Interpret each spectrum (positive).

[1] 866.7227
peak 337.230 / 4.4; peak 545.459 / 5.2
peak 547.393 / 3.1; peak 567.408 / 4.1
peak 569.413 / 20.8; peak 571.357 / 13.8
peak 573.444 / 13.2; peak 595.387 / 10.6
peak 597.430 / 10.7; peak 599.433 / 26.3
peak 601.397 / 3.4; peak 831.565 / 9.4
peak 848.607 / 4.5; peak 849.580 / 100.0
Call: Best ion formula, uncertain: C55H96NO6+. Some main peaks are unassigned, so the spectrum may be mixed. Retention 20.2 min.

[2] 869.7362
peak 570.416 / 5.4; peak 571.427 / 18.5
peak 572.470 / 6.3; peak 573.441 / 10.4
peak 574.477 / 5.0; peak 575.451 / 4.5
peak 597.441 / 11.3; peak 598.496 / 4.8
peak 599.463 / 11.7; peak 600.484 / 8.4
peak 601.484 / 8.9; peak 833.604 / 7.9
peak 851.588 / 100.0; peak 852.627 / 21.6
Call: Best ion formula, uncertain: C55H98NO6+. The selected precursor is its M+1 isotope peak. Retention 20.2 min.

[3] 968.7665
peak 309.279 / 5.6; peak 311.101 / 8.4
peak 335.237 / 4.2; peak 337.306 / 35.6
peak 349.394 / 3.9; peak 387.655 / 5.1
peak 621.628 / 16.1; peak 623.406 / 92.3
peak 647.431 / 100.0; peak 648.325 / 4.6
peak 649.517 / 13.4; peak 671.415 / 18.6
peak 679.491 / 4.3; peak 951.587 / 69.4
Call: Best ion formula, uncertain: C63H102NO6+. Retention 20.3 min.

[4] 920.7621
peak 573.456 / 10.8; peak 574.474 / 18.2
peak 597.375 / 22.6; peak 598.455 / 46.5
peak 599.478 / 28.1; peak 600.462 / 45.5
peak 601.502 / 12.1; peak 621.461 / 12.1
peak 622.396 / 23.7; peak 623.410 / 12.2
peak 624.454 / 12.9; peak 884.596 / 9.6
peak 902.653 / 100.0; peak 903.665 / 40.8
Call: Best ion formula, uncertain: C59H102NO6+. This scan alone may not settle the call. Some main peaks are unassigned, so the spectrum may be mixed. Retention 20.3 min.

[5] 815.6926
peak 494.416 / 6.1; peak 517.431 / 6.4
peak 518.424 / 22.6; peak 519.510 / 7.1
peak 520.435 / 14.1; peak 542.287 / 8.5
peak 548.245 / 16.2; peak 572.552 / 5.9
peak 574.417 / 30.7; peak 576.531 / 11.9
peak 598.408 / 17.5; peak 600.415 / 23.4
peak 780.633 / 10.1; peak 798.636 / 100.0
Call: Best ion formula, uncertain: C51H92NO6+. The selected precursor is its M+1 isotope peak. Retention 20.4 min.

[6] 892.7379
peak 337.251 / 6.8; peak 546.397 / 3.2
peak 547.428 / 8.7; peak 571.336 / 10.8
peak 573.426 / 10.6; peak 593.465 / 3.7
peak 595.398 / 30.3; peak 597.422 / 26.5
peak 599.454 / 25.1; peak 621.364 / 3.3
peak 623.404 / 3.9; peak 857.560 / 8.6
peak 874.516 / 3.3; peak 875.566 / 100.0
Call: Best ion formula, uncertain: C57H98NO6+. Some main peaks are unassigned, so the spectrum may be mixed. Retention 20.4 min.

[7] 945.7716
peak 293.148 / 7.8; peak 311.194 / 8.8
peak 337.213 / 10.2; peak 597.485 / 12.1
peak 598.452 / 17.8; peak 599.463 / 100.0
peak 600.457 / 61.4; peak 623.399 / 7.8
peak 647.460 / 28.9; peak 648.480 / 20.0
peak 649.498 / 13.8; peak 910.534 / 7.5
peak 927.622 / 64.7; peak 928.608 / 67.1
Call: Best ion formula, uncertain: C61H102NO6+. The selected precursor is its M+1 isotope peak. (p = 0.70). Retention 20.4 min.

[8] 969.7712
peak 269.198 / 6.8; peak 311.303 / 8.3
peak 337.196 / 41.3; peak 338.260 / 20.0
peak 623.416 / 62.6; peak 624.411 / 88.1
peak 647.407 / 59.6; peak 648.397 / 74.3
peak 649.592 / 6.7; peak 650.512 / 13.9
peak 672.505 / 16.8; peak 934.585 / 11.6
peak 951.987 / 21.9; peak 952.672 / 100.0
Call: Best ion formula, uncertain: C63H102NO6+. The selected precursor is its M+1 isotope peak. Retention 20.5 min.

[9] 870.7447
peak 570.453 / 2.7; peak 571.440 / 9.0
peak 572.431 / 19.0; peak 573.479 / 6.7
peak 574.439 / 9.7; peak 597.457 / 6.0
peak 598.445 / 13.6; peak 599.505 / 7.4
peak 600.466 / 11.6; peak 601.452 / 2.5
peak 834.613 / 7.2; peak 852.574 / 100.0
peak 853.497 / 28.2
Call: Best ion formula, uncertain: C55H98NO6+. The selected precursor is its M+2 isotope peak. Retention 20.5 min.

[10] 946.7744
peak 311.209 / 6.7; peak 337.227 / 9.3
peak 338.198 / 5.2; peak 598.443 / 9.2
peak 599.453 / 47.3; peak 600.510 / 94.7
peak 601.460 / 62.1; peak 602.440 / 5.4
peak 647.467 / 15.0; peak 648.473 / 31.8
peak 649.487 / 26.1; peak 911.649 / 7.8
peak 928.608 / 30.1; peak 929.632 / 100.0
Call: Best ion formula, uncertain: C61H102NO6+. The selected precursor is its M+2 isotope peak. (p = 0.64). Retention 20.5 min.

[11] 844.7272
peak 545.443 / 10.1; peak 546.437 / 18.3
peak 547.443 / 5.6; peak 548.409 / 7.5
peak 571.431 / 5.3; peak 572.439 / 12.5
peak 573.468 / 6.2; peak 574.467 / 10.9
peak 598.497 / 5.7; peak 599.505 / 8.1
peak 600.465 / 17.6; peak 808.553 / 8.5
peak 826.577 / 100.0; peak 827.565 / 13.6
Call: Best ion formula, uncertain: C53H96NO6+. The selected precursor is its M+2 isotope peak. Retention 20.6 min.

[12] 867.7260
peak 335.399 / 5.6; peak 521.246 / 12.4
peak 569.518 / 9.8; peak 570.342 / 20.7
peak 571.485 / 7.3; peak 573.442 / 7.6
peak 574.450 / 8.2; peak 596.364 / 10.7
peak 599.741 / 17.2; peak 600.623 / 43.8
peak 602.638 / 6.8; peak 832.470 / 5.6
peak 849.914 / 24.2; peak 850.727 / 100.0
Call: Best ion formula, uncertain: C55H96NO6+. The selected precursor is its M+1 isotope peak. Retention 20.6 min.

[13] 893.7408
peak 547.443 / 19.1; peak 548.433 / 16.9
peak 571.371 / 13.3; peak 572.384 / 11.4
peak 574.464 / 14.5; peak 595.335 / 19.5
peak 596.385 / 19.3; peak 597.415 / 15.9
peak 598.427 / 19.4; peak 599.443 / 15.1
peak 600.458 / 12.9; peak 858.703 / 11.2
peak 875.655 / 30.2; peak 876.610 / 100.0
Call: Best ion formula, uncertain: C57H98NO6+. The selected precursor is its M+1 isotope peak. Retention 20.6 min.

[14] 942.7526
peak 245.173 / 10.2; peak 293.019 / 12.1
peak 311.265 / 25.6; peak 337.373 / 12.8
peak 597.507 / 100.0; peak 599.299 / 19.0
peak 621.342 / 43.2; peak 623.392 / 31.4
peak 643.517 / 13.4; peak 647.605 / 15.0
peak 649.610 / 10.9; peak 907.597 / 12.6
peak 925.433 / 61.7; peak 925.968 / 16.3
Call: Best ion formula, uncertain: C61H100NO6+. This scan alone may not settle the call. Some main peaks are unassigned, so the spectrum may be mixed. Retention 20.6 min.

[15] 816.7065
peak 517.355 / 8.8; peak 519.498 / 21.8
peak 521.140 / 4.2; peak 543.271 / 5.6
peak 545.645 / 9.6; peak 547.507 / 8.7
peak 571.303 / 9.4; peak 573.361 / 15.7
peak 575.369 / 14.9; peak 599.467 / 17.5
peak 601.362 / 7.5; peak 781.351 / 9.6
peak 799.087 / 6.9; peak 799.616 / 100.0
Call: Best ion formula, uncertain: C51H94NO6+. This scan alone may not settle the call. Some main peaks are unassigned, so the spectrum may be mixed. Retention 20.7 min.

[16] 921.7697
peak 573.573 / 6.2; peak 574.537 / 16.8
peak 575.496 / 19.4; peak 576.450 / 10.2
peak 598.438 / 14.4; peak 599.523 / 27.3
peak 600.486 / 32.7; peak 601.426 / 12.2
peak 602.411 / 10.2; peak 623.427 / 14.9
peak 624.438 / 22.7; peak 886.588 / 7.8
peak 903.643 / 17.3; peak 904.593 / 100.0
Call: Best ion formula, uncertain: C59H102NO6+. The selected precursor is its M+1 isotope peak. Retention 20.7 min.

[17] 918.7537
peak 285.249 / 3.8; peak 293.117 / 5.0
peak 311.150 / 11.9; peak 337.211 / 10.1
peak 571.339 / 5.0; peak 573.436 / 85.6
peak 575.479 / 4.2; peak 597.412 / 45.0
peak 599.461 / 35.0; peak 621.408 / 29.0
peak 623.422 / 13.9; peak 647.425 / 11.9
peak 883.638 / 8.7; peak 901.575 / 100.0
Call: Best ion formula, uncertain: C59H100NO6+. Retention 20.8 min.

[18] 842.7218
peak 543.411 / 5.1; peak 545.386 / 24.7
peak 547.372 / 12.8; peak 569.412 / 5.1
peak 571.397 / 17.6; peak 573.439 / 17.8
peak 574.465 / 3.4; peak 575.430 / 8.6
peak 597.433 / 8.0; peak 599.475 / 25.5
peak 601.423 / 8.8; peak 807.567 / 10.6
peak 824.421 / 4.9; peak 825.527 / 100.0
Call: Best ion formula, uncertain: C53H96NO6+. This scan alone may not settle the call. Some main peaks are unassigned, so the spectrum may be mixed. Retention 20.8 min.

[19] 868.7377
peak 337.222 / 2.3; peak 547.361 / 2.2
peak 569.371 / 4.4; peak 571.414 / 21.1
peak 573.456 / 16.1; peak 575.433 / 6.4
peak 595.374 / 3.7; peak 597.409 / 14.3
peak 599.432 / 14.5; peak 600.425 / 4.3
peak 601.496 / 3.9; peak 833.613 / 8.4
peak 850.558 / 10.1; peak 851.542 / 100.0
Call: Best ion formula, uncertain: C55H98NO6+. This scan alone may not settle the call. Some main peaks are unassigned, so the spectrum may be mixed. Retention 20.8 min.

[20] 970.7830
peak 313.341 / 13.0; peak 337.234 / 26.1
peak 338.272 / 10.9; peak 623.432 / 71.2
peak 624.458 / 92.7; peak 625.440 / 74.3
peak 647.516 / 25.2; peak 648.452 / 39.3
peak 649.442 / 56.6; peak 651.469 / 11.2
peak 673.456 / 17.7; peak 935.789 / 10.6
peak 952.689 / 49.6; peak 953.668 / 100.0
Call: Best ion formula, uncertain: C63H104NO6+. This scan alone may not settle the call. (p = 0.72). Retention 20.9 min.
Peak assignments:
- 338.272: C20H36NO3+
- 623.432: C39H59O6+
- 624.458: C39H62NO5+
- 649.442: C41H61O6+

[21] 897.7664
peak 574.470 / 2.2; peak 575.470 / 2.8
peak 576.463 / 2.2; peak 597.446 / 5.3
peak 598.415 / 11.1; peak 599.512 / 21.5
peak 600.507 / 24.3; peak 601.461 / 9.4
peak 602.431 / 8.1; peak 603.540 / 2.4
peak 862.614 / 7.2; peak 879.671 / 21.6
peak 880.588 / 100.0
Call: Best ion formula, uncertain: C57H102NO6+. The selected precursor is its M+1 isotope peak. Retention 21.0 min.

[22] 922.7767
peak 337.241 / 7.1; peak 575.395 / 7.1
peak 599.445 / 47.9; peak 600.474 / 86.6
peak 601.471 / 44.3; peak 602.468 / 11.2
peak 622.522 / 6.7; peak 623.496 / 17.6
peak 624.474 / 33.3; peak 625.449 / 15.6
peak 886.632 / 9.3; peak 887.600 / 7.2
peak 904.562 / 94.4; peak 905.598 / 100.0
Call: Best ion formula, uncertain: C59H102NO6+. The selected precursor is its M+2 isotope peak. Retention 21.0 min.

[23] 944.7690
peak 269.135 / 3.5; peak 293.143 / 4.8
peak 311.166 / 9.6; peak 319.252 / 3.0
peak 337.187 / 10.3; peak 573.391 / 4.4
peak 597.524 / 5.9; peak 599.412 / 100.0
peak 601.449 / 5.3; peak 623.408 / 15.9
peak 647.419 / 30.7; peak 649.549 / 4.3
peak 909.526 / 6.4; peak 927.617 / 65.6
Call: Best ion formula, uncertain: C61H102NO6+. Some main peaks are unassigned, so the spectrum may be mixed. Retention 21.0 min.

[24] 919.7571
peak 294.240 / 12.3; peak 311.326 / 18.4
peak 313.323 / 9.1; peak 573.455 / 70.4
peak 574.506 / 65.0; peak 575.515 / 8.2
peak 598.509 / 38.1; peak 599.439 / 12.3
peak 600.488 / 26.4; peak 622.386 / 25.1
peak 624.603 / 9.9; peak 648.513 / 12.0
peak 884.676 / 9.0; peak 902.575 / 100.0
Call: Best ion formula, uncertain: C59H100NO6+. The selected precursor is its M+1 isotope peak. (p = 0.63). Retention 21.1 min.

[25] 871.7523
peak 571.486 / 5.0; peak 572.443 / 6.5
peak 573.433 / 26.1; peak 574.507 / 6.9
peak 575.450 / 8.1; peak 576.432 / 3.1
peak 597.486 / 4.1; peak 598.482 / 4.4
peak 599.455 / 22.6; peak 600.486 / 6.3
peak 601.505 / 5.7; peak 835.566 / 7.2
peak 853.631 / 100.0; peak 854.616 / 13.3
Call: Best ion formula, uncertain: C55H100NO6+. The selected precursor is its M+1 isotope peak. Retention 21.1 min.

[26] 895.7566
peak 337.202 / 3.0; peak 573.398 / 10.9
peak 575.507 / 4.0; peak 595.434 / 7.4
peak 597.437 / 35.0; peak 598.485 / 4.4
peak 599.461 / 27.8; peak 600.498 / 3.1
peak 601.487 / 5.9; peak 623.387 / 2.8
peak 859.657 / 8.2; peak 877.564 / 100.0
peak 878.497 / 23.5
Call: Best ion formula, uncertain: C57H100NO6+. The selected precursor is its M+1 isotope peak. Retention 21.1 min.

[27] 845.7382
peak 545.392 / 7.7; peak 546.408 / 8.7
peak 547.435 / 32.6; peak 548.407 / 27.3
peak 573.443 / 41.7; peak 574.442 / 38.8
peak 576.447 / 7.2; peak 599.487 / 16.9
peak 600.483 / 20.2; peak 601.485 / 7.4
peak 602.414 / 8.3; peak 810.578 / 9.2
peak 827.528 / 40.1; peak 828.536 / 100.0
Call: Best ion formula, uncertain: C53H98NO6+. The selected precursor is its M+1 isotope peak. Retention 21.2 min.

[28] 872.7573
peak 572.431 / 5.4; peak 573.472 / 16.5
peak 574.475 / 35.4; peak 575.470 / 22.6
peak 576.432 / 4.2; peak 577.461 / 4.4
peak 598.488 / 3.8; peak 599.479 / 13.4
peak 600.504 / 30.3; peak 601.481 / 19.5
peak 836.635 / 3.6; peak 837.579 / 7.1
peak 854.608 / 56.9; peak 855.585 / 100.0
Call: Best ion formula, uncertain: C55H100NO6+. The selected precursor is its M+2 isotope peak. Retention 21.2 min.

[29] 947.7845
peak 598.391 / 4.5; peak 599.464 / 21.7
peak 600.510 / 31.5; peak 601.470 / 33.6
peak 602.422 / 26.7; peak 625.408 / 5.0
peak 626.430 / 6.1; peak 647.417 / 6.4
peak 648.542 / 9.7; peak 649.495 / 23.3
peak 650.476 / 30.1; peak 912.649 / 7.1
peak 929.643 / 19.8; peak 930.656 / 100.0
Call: Best ion formula, uncertain: C61H104NO6+. The selected precursor is its M+1 isotope peak. Retention 21.2 min.

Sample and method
Species: Mus musculus
Instrument: LTQ-FT Thermo Scientific
Study design: Lipid droplets were isolated from hepatocytes of mice that were fed normal chow, fasted, or fed a high-fat diet. Lipidomic profiles of triacylglycerols and phospholipids were compared to see how nutritional stress changes the lipid droplet lipidome.
This injection: genotype: wild type; material: hepatocyte lipid droplets; treatment: fasted, normal chow diet; method: phospholipid positive mode LC-MS, FT-ICR
Project: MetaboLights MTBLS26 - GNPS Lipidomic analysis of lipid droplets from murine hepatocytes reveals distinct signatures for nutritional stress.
Tags: murine
